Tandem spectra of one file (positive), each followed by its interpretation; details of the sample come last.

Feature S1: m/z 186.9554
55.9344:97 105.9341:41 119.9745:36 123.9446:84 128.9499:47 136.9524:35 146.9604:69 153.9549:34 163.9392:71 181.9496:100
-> Reads as inorganic or metal-containing ion. It comes off at 159 s.

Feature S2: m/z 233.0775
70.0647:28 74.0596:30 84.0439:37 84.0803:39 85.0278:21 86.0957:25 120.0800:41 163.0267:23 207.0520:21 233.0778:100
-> Small ions: 86.0957 C5H12N+, 85.0278 C4H5O2+, 84.0803 C5H10N+, 84.0439 C4H6NO+, 74.0596 C3H8NO+, 70.0647 C4H8N+. Formula candidates: C8H13N2O6+, score 0.44. It comes off at 161 s.

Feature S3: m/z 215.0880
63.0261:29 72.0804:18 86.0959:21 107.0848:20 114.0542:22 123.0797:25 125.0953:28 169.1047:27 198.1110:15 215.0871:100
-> Small ions: 72.0804 C4H10N+. It comes off at 162 s.

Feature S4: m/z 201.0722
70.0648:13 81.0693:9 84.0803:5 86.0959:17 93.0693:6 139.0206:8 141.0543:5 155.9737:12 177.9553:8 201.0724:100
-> No annotation. It comes off at 162 s.

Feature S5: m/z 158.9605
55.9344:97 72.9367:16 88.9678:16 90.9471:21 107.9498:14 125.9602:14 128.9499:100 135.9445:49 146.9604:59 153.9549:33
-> Reads as inorganic or metal-containing ion. It comes off at 163 s.

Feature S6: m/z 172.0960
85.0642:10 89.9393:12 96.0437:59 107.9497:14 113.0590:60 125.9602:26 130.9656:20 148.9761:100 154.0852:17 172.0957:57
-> Ion formula probably C8H14NO3+. It comes off at 163 s.

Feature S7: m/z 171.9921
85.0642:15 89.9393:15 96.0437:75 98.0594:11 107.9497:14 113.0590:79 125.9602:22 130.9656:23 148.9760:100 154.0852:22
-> Reads as inorganic or metal-containing ion. It comes off at 164 s.

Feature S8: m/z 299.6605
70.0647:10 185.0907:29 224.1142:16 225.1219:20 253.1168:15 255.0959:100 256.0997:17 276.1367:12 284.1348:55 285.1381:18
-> Small ions: 70.0647 C4H8N+. It comes off at 165 s.

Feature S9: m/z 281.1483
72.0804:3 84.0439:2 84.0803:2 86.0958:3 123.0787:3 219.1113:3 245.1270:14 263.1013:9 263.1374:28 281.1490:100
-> Ion formula probably C14H21N2O4+. It comes off at 165 s.
Annotated peaks: 72.0804 = C4H10N+ | 84.0439 = C4H6NO+ | 84.0803 = C5H10N+ | 86.0958 = C5H12N+ | 219.1113 = C12H15N2O2+ (loss of C2H6O2) | 245.1270 = C14H17N2O2+ (loss of 2 H2O) | 263.1374 = C14H19N2O3+ (loss of H2O) | 281.1490 = C14H21N2O4+ (precursor)

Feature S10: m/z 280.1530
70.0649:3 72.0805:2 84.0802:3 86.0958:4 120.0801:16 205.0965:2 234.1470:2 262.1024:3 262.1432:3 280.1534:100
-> Ion formula probably C15H22NO4+. It comes off at 165 s.
Annotated peaks: 70.0649 = C4H8N+ | 72.0805 = C4H10N+ | 84.0802 = C5H10N+ | 86.0958 = C5H12N+ | 120.0801 = C8H10N+ | 234.1470 = C14H20NO2+ (loss of CH2O2) | 262.1432 = C15H20NO3+ (loss of H2O) | 280.1534 = C15H22NO4+ (precursor)

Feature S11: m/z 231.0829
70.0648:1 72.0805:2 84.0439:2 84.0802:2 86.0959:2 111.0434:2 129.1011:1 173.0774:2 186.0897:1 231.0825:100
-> Small ions: 84.0802 C5H10N+, 84.0439 C4H6NO+. It comes off at 166 s.

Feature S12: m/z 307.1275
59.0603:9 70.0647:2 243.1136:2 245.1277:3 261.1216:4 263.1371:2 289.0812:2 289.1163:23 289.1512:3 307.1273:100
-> Ion formula probably C15H19N2O5+. A better scan would help confirm this. It comes off at 167 s.
Annotated peaks: 59.0603 = C2H7N2+ | 70.0647 = C4H8N+ | 243.1136 = C14H15N2O2+ (loss of CH2O2 + H2O) | 245.1277 = C14H17N2O2+ (loss of CH2O3) | 261.1216 = C14H17N2O3+ (loss of CH2O2) | 263.1371 = C14H19N2O3+ (loss of CO2) | 289.1163 = C15H17N2O4+ (loss of H2O) | 307.1273 = C15H19N2O5+ (precursor)

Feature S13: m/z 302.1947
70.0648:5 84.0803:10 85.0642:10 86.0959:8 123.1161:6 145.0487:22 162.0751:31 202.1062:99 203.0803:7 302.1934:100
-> [M+H]+ of C15H27NO5; a weak lead is CC1(C)CC(O)CC(C)(C)N1CCOC(=O)CCC(=O)O or something close to it. It comes off at 167 s.
Structure candidates for C15H27NO5 [M+H]+, most likely first: CC1(C)CC(O)CC(C)(C)N1CCOC(=O)CCC(=O)O: 0.41 | something else: 0.59
Annotated peaks: 70.0648 = C4H8N+ | 84.0803 = C5H10N+ | 85.0642 = C5H9O+ | 86.0959 = C5H12N+ | 123.1161 = C9H15+ | 145.0487 = C6H9O4+ | 162.0751 = C6H12NO4+ | 202.1062 = C9H16NO4+ | 302.1934 = C15H28NO5+ (precursor)

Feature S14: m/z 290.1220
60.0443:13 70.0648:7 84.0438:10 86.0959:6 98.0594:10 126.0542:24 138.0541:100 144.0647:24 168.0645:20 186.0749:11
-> Ion formula probably C12H20NO7+. A better scan would help confirm this. It comes off at 174 s.
Structure candidates for C12H19NO7 [M+H]+, most likely first: C=C(C)C(=O)OC1OC(CO)C(O)C(O)C1NC(C)=O: 0.10 | CC(=O)N(C(=O)C1CC1)C1C(O)OC(CO)C(O)C1O (in silico): 0.03 | something else: 0.87
Annotated peaks: 60.0443 = C2H6NO+ | 70.0648 = C4H8N+ | 84.0438 = C4H6NO+ | 86.0959 = C5H12N+ | 98.0594 = C5H8NO+ | 126.0542 = C6H8NO2+ | 138.0541 = C7H8NO2+ | 144.0647 = C6H10NO3+ | 168.0645 = C8H10NO3+ | 186.0749 = C8H12NO4+

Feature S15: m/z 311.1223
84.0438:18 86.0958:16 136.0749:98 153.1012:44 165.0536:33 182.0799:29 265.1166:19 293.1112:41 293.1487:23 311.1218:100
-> [M+H]+ of C14H18N2O6; probably Glutamyltyrosine, NC(CCC(=O)NC(Cc1ccc(O)cc1)C(=O)O)C(=O)O or a near isomer. It comes off at 174 s.
Structure candidates for C14H18N2O6 [M+H]+, most likely first: Glutamyltyrosine, NC(CCC(=O)NC(Cc1ccc(O)cc1)C(=O)O)C(=O)O: 0.08 | NC(=O)CCC(NC(Cc1ccc(O)cc1)C(=O)O)C(=O)O: 0.08 | something else: 0.84
Annotated peaks: 84.0438 = C4H6NO+ | 86.0958 = C5H12N+ | 136.0749 = C8H10NO+ | 153.1012 = C8H13N2O+ | 165.0536 = C9H9O3+ | 182.0799 = C9H12NO3+ | 265.1166 = C13H17N2O4+ (loss of CH2O2) | 293.1112 = C14H17N2O5+ (loss of H2O) | 311.1218 = C14H19N2O6+ (precursor)

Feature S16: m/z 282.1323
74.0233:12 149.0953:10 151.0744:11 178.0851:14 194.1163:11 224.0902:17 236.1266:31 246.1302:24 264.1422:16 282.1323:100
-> Likely formula C14H19NO5 ([M+H]+, ion C14H20NO5+). It comes off at 179 s.
Annotated peaks: 74.0233 = C2H4NO2+ | 149.0953 = C10H13O+ | 151.0744 = C9H11O2+ | 178.0851 = C10H12NO2+ | 194.1163 = C11H16NO2+ (loss of C3H4O3) | 224.0902 = C11H14NO4+ (loss of C3H6O) | 236.1266 = C13H18NO3+ (loss of CH2O2) | 282.1323 = C14H20NO5+ (precursor)

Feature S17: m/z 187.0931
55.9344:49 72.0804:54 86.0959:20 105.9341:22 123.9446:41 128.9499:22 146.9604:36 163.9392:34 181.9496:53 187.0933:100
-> No confident match or formula. It comes off at 180 s.

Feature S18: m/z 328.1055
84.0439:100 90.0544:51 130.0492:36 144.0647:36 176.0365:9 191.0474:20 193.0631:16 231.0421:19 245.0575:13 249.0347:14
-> Small ions: 144.0647 C6H10NO3+, 130.0492 C5H8NO3+, 90.0544 C3H8NO2+, 84.0439 C4H6NO+. It comes off at 180 s.

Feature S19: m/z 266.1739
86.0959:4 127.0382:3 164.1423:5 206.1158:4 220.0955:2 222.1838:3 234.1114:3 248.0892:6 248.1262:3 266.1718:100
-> Precursor loses CO2 to 222.1838. Small ions: 164.1423 C11H18N+, 86.0959 C5H12N+. It comes off at 185 s.

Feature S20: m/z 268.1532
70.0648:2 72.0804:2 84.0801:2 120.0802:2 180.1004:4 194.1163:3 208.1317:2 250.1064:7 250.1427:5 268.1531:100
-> Likely formula C14H21NO4 ([M+H]+, ion C14H22NO4+). It comes off at 185 s.
Structure candidates for C14H21NO4 [M+H]+, most likely first: 3,5-diethoxycarbonyl-1,4-dihydrocollidine, CCOC(=O)C1=C(C)NC(C)=C(C(=O)OCC)C1C: 0.24 | Aspersitin, CCC(C)C(=O)C1=C(N)C(C)(O)C(=O)C(C)=C1OC: 0.04 | something else: 0.72
Annotated peaks: 70.0648 = C4H8N+ | 72.0804 = C4H10N+ | 84.0801 = C5H10N+ | 120.0802 = C8H10N+ | 180.1004 = C10H14NO2+ (loss of C4H8O2) | 194.1163 = C11H16NO2+ (loss of C3H6O2) | 208.1317 = C12H18NO2+ (loss of C2H4O2) | 250.1427 = C14H20NO3+ (loss of H2O) | 268.1531 = C14H22NO4+ (precursor)

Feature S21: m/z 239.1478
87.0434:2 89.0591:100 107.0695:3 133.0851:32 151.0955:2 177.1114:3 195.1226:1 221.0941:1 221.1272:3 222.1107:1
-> [M+H]+ of C10H22O6; best candidate, uncertain: pentaethylene glycol, OCCOCCOCCOCCOCCO. It comes off at 187 s.
Structure candidates for C10H22O6 [M+H]+, most likely first: pentaethylene glycol, OCCOCCOCCOCCOCCO: 0.54 | something else: 0.46
Annotated peaks: 89.0591 = C4H9O2+ | 133.0851 = C6H13O3+

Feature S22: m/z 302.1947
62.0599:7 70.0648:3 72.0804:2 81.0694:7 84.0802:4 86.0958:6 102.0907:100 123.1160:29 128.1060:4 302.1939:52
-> [M+H]+ of C15H27NO5; best candidate, uncertain: CC1(C)CC(OC(=O)CCC(=O)O)CC(C)(C)N1CCO. It comes off at 187 s.
Structure candidates for C15H27NO5 [M+H]+, most likely first: CC1(C)CC(OC(=O)CCC(=O)O)CC(C)(C)N1CCO: 0.64 | CC1(C)CC(O)CC(C)(C)N1CCOC(=O)CCC(=O)O: 0.05 | CCON1C(C)(C)CC(OC(=O)CCC(=O)O)CC1(C)C: 0.04 | CC(O)N1C(C)(C)CC(OC(=O)CCC(=O)O)CC1(C)C: 0.03 | something else: 0.24
Annotated peaks: 62.0599 = C2H8NO+ | 81.0694 = C6H9+ | 86.0958 = C5H12N+ | 102.0907 = C5H12NO+ | 123.1160 = C9H15+ | 128.1060 = C7H14NO+ | 302.1939 = C15H28NO5+ (precursor)

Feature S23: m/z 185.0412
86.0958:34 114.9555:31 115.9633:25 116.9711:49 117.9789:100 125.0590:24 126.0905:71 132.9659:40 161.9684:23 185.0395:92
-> No annotation. It comes off at 187 s.

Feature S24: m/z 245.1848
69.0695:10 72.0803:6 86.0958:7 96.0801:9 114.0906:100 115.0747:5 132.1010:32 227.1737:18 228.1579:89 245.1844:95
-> Likely N-(6-aminohexanoyl)-6-aminohexanoic acid, NCCCCCC(=O)NCCCCCC(=O)O (C12H24N2O3, [M+H]+). It comes off at 188 s.
Structure candidates for C12H24N2O3 [M+H]+, most likely first: N-(6-aminohexanoyl)-6-aminohexanoic acid, NCCCCCC(=O)NCCCCCC(=O)O: 0.72 | something else: 0.28
Annotated peaks: 69.0695 = C5H9+ | 72.0803 = C4H10N+ | 86.0958 = C5H12N+ | 96.0801 = C6H10N+ | 114.0906 = C6H12NO+ | 115.0747 = C6H11O2+ | 132.1010 = C6H14NO2+ | 227.1737 = C12H23N2O2+ (loss of H2O) | 228.1579 = C12H22NO3+ (loss of NH3) | 245.1844 = C12H25N2O3+ (precursor)

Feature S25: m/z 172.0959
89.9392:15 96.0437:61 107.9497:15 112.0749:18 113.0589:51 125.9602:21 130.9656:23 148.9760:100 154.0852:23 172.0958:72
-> Ion formula probably C8H14NO3+. It comes off at 188 s.
Annotated peaks: 96.0437 = C5H6NO+ (loss of C3H8O2) | 112.0749 = C6H10NO+ (loss of C2H4O2) | 113.0589 = C6H9O2+ (loss of C2H5NO) | 154.0852 = C8H12NO2+ (loss of H2O) | 172.0958 = C8H14NO3+ (precursor)

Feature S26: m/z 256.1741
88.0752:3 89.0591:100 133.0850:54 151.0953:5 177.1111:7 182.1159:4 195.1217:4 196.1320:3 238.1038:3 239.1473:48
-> Likely pentaethylene glycol, OCCOCCOCCOCCOCCO (C10H22O6, [M+NH4]+). It comes off at 189 s.
Structure candidates for C10H22O6 [M+NH4]+, most likely first: pentaethylene glycol, OCCOCCOCCOCCOCCO: 0.90 | something else: 0.10
Annotated peaks: 89.0591 = C4H9O2+ | 133.0850 = C6H13O3+ | 151.0953 = C6H15O4+ | 177.1111 = C8H17O4+ (loss of C2H9NO2) | 239.1473 = C10H23O6+ (loss of NH3)

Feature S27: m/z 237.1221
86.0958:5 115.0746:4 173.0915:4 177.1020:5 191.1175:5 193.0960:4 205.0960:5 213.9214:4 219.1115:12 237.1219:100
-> Ion formula probably C12H17N2O3+. A better scan would help confirm this. It comes off at 189 s.
Annotated peaks: 86.0958 = C5H12N+ | 115.0746 = C6H11O2+ | 173.0915 = C7H13N2O3+ (loss of C5H4) | 177.1020 = C10H13N2O+ (loss of C2H4O2) | 191.1175 = C11H15N2O+ (loss of CH2O2) | 193.0960 = C10H13N2O2+ (loss of C2H4O) | 205.0960 = C11H13N2O2+ (loss of CH4O) | 219.1115 = C12H15N2O2+ (loss of H2O) | 237.1219 = C12H17N2O3+ (precursor)

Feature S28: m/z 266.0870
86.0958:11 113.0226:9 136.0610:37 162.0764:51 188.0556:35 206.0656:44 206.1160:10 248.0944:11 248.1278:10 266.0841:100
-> Likely formula C10H11N5O4 ([M+H]+, ion C10H12N5O4+). Likely class: Carboxylic acids and derivatives. It comes off at 190 s.
Annotated peaks: 113.0226 = C5H5O3+ | 188.0556 = C8H6N5O+ (loss of C2H6O3) | 206.0656 = C8H8N5O2+ (loss of C2H4O2)

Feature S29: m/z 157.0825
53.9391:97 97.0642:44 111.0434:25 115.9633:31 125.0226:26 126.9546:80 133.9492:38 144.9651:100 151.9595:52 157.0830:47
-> No annotation. It comes off at 191 s.

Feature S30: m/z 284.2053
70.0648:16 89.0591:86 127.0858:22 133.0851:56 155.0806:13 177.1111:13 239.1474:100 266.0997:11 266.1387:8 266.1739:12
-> Likely formula C12H26O6 ([M+NH4]+, ion C12H30NO6+). It comes off at 191 s.
Structure candidates for C12H26O6 [M+NH4]+, most likely first: 3,6,9,12,15-Pentaoxaheptadecan-1-ol, CCOCCOCCOCCOCCOCCO: 0.26 | something else: 0.74
Annotated peaks: 89.0591 = C4H9O2+ | 133.0851 = C6H13O3+ | 239.1474 = C10H23O6+ (loss of C2H7N)

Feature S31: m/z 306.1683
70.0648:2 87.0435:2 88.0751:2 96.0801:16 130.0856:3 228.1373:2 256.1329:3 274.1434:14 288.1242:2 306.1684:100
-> Likely formula C17H23NO4 ([M+H]+, ion C17H24NO4+). It comes off at 191 s.
Structure candidates for C17H23NO4 [M+H]+, most likely first: COC1CC=C2CCN3CCCC4(O)COC(=O)C=C4C23C1: 0.18 | something else: 0.82
Annotated peaks: 70.0648 = C4H8N+ | 87.0435 = C4H7O2+ | 88.0751 = C4H10NO+ | 96.0801 = C6H10N+ | 130.0856 = C6H12NO2+ | 228.1373 = C15H18NO+ (loss of C2H6O3) | 256.1329 = C16H18NO2+ (loss of CH6O2) | 274.1434 = C16H20NO3+ (loss of CH4O) | 306.1684 = C17H24NO4+ (precursor)

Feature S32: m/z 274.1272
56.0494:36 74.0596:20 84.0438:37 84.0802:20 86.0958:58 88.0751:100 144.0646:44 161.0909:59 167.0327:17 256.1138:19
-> Likely formula C12H19NO6 ([M+H]+, ion C12H20NO6+). It comes off at 191 s.
Annotated peaks: 56.0494 = C3H6N+ | 74.0596 = C3H8NO+ | 84.0438 = C4H6NO+ | 84.0802 = C5H10N+ | 86.0958 = C5H12N+ | 88.0751 = C4H10NO+ | 144.0646 = C6H10NO3+

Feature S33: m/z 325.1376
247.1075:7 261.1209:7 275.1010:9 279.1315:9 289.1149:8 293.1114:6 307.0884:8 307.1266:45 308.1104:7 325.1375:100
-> Likely formula C15H20N2O6 ([M+H]+, ion C15H21N2O6+). It comes off at 193 s.
Annotated peaks: 247.1075 = C13H15N2O3+ (loss of C2H6O3) | 261.1209 = C14H17N2O3+ (loss of CH2O2 + H2O) | 275.1010 = C14H15N2O4+ (loss of CH6O2) | 279.1315 = C14H19N2O4+ (loss of CH2O2) | 293.1114 = C14H17N2O5+ (loss of CH4O) | 307.1266 = C15H19N2O5+ (loss of H2O) | 308.1104 = C15H18NO6+ (loss of NH3) | 325.1375 = C15H21N2O6+ (precursor)

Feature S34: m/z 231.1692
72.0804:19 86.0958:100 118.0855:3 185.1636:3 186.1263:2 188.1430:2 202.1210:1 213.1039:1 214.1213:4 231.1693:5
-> [M+H]+ of C11H22N2O3; a weak lead is H-Ile-Val-OH, CCC(C)C(N)C(=O)NC(C(=O)O)C(C)C or something close to it. Likely class: Carboxylic acids and derivatives. It comes off at 193 s.
Structure candidates for C11H22N2O3 [M+H]+, most likely first: H-Ile-Val-OH, CCC(C)C(N)C(=O)NC(C(=O)O)C(C)C: 0.26 | Leucylvaline, CC(C)CC(N)C(=O)NC(C(=O)O)C(C)C: 0.06 | something else: 0.68
Annotated peaks: 72.0804 = C4H10N+ | 86.0958 = C5H12N+ | 231.1693 = C11H23N2O3+ (precursor)

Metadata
Source given for the study: environmental samples
This injection: extract: PPL solid-phase extraction; material: algae extract 5% in marine DOM; method: laboratory 16
Study: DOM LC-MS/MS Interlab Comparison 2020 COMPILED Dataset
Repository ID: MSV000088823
